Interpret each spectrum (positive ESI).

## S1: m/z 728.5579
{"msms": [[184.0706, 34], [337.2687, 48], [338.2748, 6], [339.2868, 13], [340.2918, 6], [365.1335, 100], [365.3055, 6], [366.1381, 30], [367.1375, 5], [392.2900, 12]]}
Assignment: The ion is C41H79NO7P+. Retention 551 s.

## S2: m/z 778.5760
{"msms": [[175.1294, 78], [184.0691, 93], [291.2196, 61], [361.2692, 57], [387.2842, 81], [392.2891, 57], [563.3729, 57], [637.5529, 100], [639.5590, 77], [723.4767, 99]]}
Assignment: Best ion formula, uncertain: C45H81NO7P+. This scan alone may not settle the call. Retention 553 s.

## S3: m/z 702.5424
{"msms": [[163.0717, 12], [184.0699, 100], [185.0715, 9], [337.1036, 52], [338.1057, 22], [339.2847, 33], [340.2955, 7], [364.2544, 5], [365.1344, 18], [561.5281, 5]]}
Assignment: Best ion formula, uncertain: C39H77NO7P+. This scan alone may not settle the call. Retention 557 s.

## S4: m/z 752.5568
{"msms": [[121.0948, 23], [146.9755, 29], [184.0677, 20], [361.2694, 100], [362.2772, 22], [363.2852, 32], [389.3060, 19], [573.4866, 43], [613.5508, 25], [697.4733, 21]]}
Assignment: The ion is C43H79NO7P+. Much of the strong signal is not assigned to this ion. Retention 563 s.

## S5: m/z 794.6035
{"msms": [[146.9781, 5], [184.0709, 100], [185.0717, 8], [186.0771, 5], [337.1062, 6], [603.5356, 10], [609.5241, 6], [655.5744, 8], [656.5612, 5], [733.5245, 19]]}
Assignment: The ion is C46H85NO7P+. Retention 581 s.

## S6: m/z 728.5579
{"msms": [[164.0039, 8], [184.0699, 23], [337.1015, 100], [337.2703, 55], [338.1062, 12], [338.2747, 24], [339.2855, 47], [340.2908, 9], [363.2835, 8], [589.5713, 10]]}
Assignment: The ion is C41H79NO7P+. This scan alone may not settle the call. Retention 585 s.

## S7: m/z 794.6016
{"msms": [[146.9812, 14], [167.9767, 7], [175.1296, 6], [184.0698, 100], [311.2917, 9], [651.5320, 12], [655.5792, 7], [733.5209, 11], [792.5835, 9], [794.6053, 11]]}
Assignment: Best ion formula, uncertain: C46H85NO7P+. Retention 586 s.

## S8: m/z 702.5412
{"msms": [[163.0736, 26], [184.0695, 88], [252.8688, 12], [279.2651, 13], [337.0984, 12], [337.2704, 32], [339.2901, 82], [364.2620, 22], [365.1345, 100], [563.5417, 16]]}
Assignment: Best ion formula, uncertain: C39H77NO7P+. This scan alone may not settle the call. Retention 589 s.

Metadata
MS platform: maXis
Study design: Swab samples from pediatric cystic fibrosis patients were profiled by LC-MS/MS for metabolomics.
Method: maXis LC-MS/MS
Run type: pooled QC
Project: Pediatric CF samples
Repository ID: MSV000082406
